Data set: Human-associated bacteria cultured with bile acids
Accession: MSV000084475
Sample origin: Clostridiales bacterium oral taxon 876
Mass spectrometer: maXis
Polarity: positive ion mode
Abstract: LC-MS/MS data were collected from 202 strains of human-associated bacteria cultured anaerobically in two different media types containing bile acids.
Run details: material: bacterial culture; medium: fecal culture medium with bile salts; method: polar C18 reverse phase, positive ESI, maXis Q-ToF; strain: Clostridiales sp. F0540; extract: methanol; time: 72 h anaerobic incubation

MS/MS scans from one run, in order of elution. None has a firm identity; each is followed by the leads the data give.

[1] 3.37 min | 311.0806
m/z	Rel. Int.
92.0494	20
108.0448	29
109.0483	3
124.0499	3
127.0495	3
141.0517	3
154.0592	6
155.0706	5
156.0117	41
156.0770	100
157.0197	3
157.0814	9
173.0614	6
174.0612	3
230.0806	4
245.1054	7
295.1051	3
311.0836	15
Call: Likely Sulfadimethoxine, COc1cc(NS(=O)(=O)c2ccc(N)cc2)nc(OC)n1 (C12H14N4O4S, [M+H]+). Likely class: Benzene and substituted derivatives.
Assigned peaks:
- 92.0494 C6H6N+ from *c1ccc(N)cc1
- 108.0448 C6H6NO+
- 155.0706 C8H11O3+
- 156.0117 C6H6NO2S+ from *S(=O)(=O)c1ccc(N)cc1
- 156.0770 C6H10N3O2+ from *Nc1cc(OC)nc(OC)n1
- 311.0836 C12H15N4O4S+ precursor
Chance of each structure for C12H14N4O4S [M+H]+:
- Sulfadimethoxine, COc1cc(NS(=O)(=O)c2ccc(N)cc2)nc(OC)n1: 0.78
- sulphamoprine, COc1cc(OC)nc(NS(=O)(=O)c2ccc(N)cc2)n1: 0.09
- Sulfadoxine, COc1ncnc(NS(=O)(=O)c2ccc(N)cc2)c1OC: 0.05
- something else: 0.08

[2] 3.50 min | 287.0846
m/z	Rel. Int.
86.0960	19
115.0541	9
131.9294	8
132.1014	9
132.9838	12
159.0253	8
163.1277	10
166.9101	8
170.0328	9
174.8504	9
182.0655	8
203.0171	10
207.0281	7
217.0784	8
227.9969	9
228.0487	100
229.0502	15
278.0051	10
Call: Tentative formulas, best first: C15H15N2O2S+ (34% of fragment height). By mass alone: 115.0541 C9H7+, 86.0960 C5H12N+.

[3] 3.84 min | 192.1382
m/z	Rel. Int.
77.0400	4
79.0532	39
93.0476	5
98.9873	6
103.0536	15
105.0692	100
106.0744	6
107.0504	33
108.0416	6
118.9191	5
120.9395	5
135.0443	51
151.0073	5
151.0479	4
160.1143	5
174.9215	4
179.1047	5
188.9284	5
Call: Best ion formula, uncertain: C12H18NO+. The call may need more than this one scan.

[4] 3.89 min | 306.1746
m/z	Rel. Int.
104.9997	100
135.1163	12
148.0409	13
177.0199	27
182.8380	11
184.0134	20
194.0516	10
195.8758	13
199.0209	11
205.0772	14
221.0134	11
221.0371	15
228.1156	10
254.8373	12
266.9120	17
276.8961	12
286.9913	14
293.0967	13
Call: Best ion formula, uncertain: C14H28NO4S+. This scan alone may not settle the call. Much of the strong signal is not assigned to this ion.

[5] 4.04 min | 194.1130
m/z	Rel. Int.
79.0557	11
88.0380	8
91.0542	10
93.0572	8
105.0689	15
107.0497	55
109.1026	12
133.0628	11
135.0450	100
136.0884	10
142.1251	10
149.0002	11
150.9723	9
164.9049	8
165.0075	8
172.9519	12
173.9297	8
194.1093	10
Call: Unknown.

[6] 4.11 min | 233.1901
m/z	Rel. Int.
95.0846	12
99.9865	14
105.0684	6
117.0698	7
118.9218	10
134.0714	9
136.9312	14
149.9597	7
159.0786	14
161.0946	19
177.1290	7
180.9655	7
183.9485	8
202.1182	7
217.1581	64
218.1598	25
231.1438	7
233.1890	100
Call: Best ion formula, uncertain: C16H25O+.

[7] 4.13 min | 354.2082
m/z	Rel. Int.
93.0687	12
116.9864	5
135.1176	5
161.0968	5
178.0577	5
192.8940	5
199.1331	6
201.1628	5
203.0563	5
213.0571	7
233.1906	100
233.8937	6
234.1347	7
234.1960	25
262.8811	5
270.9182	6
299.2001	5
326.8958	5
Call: Best ion formula, uncertain: C22H28NO3+. This scan alone may not settle the call.
Assigned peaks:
- 135.1176 C10H15+
- 161.0968 C11H13O+
- 199.1331 C11H19O3+
- 233.1906 C16H25O+
- 299.2001 C20H27O2+ (loss of C2HNO)

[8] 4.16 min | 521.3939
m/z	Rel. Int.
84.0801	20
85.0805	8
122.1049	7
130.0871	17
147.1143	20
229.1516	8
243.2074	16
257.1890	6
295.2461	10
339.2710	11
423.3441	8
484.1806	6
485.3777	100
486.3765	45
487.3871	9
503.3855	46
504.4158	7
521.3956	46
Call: C30H53N2O5+; most likely C30H52N2O5 as [M+H]+. No structure assigned.

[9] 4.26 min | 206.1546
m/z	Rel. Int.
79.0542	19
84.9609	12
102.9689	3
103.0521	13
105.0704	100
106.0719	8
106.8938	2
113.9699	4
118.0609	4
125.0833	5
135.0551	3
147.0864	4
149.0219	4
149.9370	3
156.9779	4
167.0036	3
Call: Best ion formula, uncertain: C13H20NO+. The call may need more than this one scan.
Assigned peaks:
- 79.0542 C6H7+
- 105.0704 C8H9+

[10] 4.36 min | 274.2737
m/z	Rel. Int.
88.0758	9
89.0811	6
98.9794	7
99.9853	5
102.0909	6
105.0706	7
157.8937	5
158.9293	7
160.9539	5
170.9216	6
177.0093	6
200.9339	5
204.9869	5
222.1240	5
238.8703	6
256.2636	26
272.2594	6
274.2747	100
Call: Ion formula C16H36NO2+; adduct and structure open.

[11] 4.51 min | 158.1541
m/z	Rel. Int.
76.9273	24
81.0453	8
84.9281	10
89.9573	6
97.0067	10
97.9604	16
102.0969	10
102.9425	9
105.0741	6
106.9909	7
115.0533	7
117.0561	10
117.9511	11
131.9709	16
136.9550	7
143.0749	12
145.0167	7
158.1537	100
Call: Best ion formula, uncertain: C9H20NO+. This scan alone may not settle the call. Much of the strong signal is not assigned to this ion.

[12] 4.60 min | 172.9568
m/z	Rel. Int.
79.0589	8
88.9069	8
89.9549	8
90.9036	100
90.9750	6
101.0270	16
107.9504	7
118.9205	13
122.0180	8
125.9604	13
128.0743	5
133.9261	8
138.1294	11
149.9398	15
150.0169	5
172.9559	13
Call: Likely inorganic or metal-containing ion.

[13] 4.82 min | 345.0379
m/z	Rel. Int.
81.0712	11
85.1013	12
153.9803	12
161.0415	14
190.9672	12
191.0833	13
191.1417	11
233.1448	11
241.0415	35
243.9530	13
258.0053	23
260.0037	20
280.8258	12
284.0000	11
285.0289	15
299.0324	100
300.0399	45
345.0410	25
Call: Best ion formula, uncertain: C16H13N2O3S2+. This scan alone may not settle the call.

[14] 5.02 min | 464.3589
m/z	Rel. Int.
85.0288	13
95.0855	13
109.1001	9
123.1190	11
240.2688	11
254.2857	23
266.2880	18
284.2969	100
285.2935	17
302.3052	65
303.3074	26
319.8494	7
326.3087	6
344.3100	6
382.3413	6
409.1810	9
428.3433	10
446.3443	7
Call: Best ion formula, uncertain: C24H50NO7+.

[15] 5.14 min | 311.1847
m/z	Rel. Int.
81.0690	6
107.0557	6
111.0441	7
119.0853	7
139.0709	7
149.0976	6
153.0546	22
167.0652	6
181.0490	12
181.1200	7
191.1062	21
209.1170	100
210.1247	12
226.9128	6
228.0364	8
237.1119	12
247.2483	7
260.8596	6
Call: Best ion formula, uncertain: C17H27O5+. This scan alone may not settle the call.
Assigned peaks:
- 81.0690 C6H9+
- 111.0441 C6H7O2+
- 119.0853 C9H11+
- 153.0546 C8H9O3+
- 181.0490 C9H9O4+
- 191.1062 C12H15O2+
- 209.1170 C12H17O3+
- 210.1247 C12H18O3+•
- 237.1119 C13H17O4+ (loss of C4H10O)

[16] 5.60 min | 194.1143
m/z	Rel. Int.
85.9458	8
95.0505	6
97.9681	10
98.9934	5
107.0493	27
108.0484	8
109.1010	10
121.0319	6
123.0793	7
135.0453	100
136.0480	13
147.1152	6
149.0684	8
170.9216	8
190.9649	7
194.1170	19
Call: By mass alone: 109.1010 C8H13+.

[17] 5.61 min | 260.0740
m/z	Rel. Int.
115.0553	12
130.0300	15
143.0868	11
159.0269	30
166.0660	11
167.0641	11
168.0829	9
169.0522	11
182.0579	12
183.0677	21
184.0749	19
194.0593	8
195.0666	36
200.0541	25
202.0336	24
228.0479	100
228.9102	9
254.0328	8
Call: Best ion formula, uncertain: C14H14NO2S+. This scan alone may not settle the call.
Assigned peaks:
- 115.0553 C9H7+
- 159.0269 C10H7S+
- 166.0660 C12H8N+ (loss of C2H6O2S)
- 169.0522 C11H7NO+•
- 183.0677 C12H9NO+•
- 184.0749 C12H10NO+ (loss of C2H4OS)
- 194.0593 C13H8NO+ (loss of CH6OS)
- 228.0479 C13H10NOS+ (loss of CH4O)
Chance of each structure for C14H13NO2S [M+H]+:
- 3,7-dimethoxy-10H-phenothiazine, COc1ccc2c(c1)Sc1cc(OC)ccc1N2: 0.09
- methyl 2-benzyl-4-sulfanylidene-1H-pyridine-3-carboxylate, COC(=O)c1c(Cc2ccccc2)[nH]ccc1=S: 0.03
- something else: 0.88

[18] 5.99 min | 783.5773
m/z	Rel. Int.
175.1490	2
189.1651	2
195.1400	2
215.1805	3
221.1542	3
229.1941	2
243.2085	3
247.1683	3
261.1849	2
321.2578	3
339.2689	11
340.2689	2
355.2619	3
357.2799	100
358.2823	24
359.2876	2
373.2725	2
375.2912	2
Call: Tentatively CC(CCC(=O)O)C1CCC2C3C(O)CC4CC(OC(=O)CCC(C)C5CCC6C7C(O)CC8CC(O)CCC8(C)C7CC(O)C56C)CCC4(C)C3CCC12C or a related isomer (C48H78O8, [M+H]+).
Assigned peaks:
- 339.2689 C24H35O+
- 357.2799 C24H37O2+
Chance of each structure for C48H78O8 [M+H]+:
- CC(CCC(=O)O)C1CCC2C3C(O)CC4CC(OC(=O)CCC(C)C5CCC6C7C(O)CC8CC(O)CCC8(C)C7CC(O)C56C)CCC4(C)C3CCC12C: 0.38
- CC(CCC(=O)OC1CCC2(C)C(C1)CC(O)C1C2CC(O)C2(C)C(C(C)CCC(=O)O)CCC12)C1CCC2C3CCC4CC(O)CCC4(C)C3CC(O)C12C: 0.10
- CC(CCC(=O)OC1CCC2(C)C(C1)CC(O)C1C2CC(O)C2(C)C(C(C)CCC(=O)O)CCC12)C1CCC2C3C(O)CC4CC(O)CCC4(C)C3CCC12C: 0.07
- something else: 0.45

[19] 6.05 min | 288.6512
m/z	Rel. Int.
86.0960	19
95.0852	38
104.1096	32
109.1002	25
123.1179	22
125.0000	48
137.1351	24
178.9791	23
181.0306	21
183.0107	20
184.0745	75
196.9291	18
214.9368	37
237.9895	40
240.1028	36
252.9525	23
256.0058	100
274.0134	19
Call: By mass alone: 86.0960 C5H12N+.

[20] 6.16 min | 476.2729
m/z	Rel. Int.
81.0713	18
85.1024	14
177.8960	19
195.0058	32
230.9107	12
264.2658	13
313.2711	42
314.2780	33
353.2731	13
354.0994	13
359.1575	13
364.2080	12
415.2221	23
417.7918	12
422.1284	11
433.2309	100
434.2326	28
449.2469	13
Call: Ion formula C21H44NNaO7P+; adduct and structure open. This scan alone may not settle the call.

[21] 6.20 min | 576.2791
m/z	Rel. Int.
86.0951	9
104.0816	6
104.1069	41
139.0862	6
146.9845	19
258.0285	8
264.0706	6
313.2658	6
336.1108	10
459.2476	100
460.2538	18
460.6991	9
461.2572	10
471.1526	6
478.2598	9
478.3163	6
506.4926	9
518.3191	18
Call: By mass alone: 104.1069 C5H14NO+, 104.0816 C3H10N3O+.

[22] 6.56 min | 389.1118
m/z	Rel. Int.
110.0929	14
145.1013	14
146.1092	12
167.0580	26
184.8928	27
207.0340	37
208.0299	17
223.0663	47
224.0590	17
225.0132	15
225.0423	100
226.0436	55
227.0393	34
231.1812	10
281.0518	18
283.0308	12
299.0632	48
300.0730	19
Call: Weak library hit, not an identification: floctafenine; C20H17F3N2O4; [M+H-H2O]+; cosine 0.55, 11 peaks. By mass alone: 145.1013 C11H13+.

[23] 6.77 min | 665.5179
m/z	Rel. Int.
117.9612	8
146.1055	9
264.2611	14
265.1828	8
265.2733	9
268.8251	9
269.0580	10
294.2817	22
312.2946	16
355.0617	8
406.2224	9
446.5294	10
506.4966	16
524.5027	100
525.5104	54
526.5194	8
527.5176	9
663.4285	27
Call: Unknown.

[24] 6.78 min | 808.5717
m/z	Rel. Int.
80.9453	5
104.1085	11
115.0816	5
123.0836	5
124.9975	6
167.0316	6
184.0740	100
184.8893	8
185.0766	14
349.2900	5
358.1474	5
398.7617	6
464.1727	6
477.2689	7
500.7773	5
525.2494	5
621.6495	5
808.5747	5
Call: Tentatively CCCCCCCCCCCCCCCC(=O)OCC(COP(=O)([O-])OCC[N+](C)(C)C)OC(=O)CCCCCCCC1OOC(CCCCCCCC)O1 or a related isomer (C42H82NO11P, [M+H]+). Likely class: Glycerophospholipids.
Assigned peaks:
- 184.0740 C5H15NO4P+
- 349.2900 C26H37+
- 808.5747 C42H83NO11P+ precursor
Chance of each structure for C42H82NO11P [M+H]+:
- CCCCCCCCCCCCCCCC(=O)OCC(COP(=O)([O-])OCC[N+](C)(C)C)OC(=O)CCCCCCCC1OOC(CCCCCCCC)O1: 0.68
- something else: 0.32

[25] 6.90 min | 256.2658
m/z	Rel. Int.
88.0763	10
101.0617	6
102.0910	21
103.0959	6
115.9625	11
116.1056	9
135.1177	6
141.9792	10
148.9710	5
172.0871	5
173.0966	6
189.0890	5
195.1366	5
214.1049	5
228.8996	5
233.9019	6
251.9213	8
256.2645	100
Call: By mass alone: 88.0763 C4H10NO+.
